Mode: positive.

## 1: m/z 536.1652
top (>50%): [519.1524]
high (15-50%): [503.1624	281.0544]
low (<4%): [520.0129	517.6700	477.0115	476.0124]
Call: Reads as siloxane background ion. This scan alone may not settle the call. It comes off at 80.7 min.

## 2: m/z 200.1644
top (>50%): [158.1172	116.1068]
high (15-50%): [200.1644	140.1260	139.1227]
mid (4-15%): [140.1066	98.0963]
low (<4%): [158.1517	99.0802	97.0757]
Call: Ion C11H22NO2+, likely [M+H]+ of C11H21NO2; structure open. It comes off at 81.2 min.
Peak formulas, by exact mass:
  98.0963 C6H12N+
  116.1068 C6H14NO+ (C5H8O lost)
  140.1066 C8H14NO+ (C3H8O lost)
  158.1172 C8H16NO2+ (C3H6 lost)
  200.1644 precursor

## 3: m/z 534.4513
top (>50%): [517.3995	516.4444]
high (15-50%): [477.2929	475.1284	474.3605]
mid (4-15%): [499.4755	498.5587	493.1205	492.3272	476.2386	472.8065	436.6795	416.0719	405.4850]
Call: Tentative composition C33H60NO4+. It comes off at 79.9 min.

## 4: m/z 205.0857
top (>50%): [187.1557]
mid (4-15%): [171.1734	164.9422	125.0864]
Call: Tentative composition C12H13O3+. Some main peaks are unassigned, so the spectrum may be mixed. It comes off at 80.4 min.

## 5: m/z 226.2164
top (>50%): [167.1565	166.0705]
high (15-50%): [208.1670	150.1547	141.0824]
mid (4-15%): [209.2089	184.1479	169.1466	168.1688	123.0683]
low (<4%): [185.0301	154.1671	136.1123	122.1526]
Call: Tentative composition C14H28NO+. This scan alone may not settle the call. Some main peaks are unassigned, so the spectrum may be mixed. It comes off at 80.1 min.

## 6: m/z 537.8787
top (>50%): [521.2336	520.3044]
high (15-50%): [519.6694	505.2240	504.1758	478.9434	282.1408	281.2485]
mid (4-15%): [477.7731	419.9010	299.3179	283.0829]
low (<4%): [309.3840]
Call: Reads as inorganic or metal-containing ion. This scan alone may not settle the call. It comes off at 79.8 min.

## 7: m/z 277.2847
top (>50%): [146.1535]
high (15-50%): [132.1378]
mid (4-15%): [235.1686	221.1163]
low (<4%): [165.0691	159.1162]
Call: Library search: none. Formula: undetermined. By mass alone: 146.1535 C8H20NO+, 132.1378 C7H18NO+. It comes off at 81.4 min.

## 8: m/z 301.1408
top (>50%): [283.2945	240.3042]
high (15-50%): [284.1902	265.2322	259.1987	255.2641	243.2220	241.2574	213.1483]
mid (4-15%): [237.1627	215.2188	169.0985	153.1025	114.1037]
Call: Tentative composition C16H22NaO4+. This scan alone may not settle the call. It comes off at 81.4 min.

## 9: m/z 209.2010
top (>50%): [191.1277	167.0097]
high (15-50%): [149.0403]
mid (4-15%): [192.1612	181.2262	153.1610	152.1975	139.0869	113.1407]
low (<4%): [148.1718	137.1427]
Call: The ion is C13H25N2+. This scan alone may not settle the call. Some main peaks are unassigned, so the spectrum may be mixed. It comes off at 80.4 min.

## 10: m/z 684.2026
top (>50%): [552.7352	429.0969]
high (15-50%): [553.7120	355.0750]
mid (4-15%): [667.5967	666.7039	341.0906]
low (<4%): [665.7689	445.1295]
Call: Reads as siloxane background ion. This scan alone may not settle the call. It comes off at 79.9 min.

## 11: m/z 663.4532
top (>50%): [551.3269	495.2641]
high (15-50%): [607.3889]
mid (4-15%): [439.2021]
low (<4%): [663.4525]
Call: [M+H]+ of C42H63O4P; probably Tris(2,4-di-tert-butylphenyl)phosphate, CC(C)(C)c1ccc(OP(=O)(Oc2ccc(C(C)(C)C)cc2C(C)(C)C)Oc2ccc(C(C)(C)C)cc2C(C)(C)C)c(C(C)(C)C)c1 or a near isomer. It comes off at 80.7 min.
Ranked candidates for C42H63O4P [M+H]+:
  Tris(2,4-di-tert-butylphenyl)phosphate, CC(C)(C)c1ccc(OP(=O)(Oc2ccc(C(C)(C)C)cc2C(C)(C)C)Oc2ccc(C(C)(C)C)cc2C(C)(C)C)c(C(C)(C)C)c1 0.49
  tris(3,5-ditert-butylphenyl) phosphate, CC(C)(C)c1cc(OP(=O)(Oc2cc(C(C)(C)C)cc(C(C)(C)C)c2)Oc2cc(C(C)(C)C)cc(C(C)(C)C)c2)cc(C(C)(C)C)c1 0.04
  none of these 0.47
Peak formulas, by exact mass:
  439.2021 C26H32O4P+
  495.2641 C30H40O4P+
  551.3269 C34H48O4P+
  607.3889 C38H56O4P+ (C4H8 lost)
  663.4525 precursor

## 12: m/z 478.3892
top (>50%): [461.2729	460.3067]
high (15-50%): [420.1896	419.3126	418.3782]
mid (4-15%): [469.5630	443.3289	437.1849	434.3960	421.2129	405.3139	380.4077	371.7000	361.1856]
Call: Tentative composition C29H52NO4+. This scan alone may not settle the call. Some main peaks are unassigned, so the spectrum may be mixed. It comes off at 81.1 min.

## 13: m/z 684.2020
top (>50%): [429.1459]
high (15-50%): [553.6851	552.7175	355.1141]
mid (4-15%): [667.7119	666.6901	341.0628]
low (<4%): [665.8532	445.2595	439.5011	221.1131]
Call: Reads as siloxane background ion. This scan alone may not settle the call. It comes off at 81.0 min.

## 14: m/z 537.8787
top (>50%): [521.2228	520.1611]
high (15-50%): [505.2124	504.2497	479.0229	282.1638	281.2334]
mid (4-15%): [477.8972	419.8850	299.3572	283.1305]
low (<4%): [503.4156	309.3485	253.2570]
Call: Reads as inorganic or metal-containing ion. This scan alone may not settle the call. It comes off at 80.9 min.

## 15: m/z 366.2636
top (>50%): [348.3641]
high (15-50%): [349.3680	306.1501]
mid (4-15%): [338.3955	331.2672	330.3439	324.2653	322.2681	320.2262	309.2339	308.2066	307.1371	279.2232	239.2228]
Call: Tentative composition C21H36NO4+. This scan alone may not settle the call. Some main peaks are unassigned, so the spectrum may be mixed. It comes off at 80.0 min.

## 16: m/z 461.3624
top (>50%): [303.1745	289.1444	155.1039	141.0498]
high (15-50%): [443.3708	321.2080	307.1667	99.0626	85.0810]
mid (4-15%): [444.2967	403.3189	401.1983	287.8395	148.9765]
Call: Tentative composition C29H49O4+. This scan alone may not settle the call. Some main peaks are unassigned, so the spectrum may be mixed. It comes off at 80.7 min.

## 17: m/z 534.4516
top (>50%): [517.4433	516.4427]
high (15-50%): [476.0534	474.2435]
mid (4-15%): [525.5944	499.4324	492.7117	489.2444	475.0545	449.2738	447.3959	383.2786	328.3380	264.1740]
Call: Tentative composition C33H60NO4+. It comes off at 81.0 min.

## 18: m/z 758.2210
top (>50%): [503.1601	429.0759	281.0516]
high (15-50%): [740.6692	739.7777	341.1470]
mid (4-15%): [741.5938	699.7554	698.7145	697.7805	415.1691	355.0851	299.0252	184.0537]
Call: Reads as siloxane background ion. This scan alone may not settle the call. It comes off at 80.7 min.

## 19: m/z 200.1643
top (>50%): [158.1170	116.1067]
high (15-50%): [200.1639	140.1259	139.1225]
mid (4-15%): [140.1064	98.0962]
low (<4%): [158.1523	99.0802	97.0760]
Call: Ion C11H22NO2+, likely [M+H]+ of C11H21NO2; structure open. It comes off at 80.1 min.
Peak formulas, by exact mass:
  98.0962 C6H12N+
  116.1067 C6H14NO+ (C5H8O lost)
  140.1064 C8H14NO+ (C3H8O lost)
  158.1170 C8H16NO2+ (C3H6 lost)
  200.1639 precursor

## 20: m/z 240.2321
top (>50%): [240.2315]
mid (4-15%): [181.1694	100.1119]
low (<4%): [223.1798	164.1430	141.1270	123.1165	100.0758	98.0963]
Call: Tentative composition C15H30NO+. It comes off at 80.8 min.

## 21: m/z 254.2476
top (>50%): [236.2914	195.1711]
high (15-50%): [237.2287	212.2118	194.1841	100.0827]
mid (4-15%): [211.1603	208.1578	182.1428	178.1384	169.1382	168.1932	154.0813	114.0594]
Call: Tentative composition C16H32NO+. Some main peaks are unassigned, so the spectrum may be mixed. It comes off at 81.0 min.

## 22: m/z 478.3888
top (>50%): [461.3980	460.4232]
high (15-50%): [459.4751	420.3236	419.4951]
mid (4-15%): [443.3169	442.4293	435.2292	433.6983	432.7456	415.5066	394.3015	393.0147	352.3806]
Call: Tentative composition C29H52NO4+. This scan alone may not settle the call. Some main peaks are unassigned, so the spectrum may be mixed. It comes off at 80.0 min.

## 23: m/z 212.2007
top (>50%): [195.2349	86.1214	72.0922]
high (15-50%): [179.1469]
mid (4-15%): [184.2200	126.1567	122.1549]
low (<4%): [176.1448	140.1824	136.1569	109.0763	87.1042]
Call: Tentative composition C13H26NO+. Some main peaks are unassigned, so the spectrum may be mixed. It comes off at 80.5 min.

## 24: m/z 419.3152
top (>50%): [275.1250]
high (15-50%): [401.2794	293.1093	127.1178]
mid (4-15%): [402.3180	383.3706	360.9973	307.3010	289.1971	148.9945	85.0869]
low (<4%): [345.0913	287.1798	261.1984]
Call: Tentative composition C26H43O4+. This scan alone may not settle the call. Some main peaks are unassigned, so the spectrum may be mixed. It comes off at 80.6 min.

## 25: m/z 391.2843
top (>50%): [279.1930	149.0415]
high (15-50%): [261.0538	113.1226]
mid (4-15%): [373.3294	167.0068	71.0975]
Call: Tentative composition C24H39O4+. This scan alone may not settle the call. Some main peaks are unassigned, so the spectrum may be mixed. It comes off at 80.6 min.

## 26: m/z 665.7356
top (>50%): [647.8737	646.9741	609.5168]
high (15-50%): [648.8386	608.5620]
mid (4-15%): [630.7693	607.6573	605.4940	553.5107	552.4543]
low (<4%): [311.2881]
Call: Reads as inorganic or metal-containing ion. It comes off at 80.9 min.

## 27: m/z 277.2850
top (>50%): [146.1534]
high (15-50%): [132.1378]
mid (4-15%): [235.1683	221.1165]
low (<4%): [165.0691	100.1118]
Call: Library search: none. Formula: undetermined. By mass alone: 146.1534 C8H20NO+, 132.1378 C7H18NO+. It comes off at 80.3 min.

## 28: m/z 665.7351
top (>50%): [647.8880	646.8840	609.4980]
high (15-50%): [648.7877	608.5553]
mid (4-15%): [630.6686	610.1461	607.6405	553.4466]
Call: Reads as inorganic or metal-containing ion. This scan alone may not settle the call. It comes off at 79.8 min.

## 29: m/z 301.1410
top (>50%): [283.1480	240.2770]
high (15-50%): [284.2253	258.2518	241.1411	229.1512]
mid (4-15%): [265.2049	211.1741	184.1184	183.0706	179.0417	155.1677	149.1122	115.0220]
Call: Tentative composition C16H22NaO4+. This scan alone may not settle the call. It comes off at 80.3 min.

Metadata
Source: Homo sapiens
Acquired on: LTQ Orbitrap Velos
Study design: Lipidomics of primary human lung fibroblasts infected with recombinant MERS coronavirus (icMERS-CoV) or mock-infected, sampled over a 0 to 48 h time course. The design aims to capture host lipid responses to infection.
Material: primary lung fibroblasts
Method: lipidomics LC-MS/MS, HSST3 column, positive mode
Time: 12 h
Treatment: mock infection (control)
Data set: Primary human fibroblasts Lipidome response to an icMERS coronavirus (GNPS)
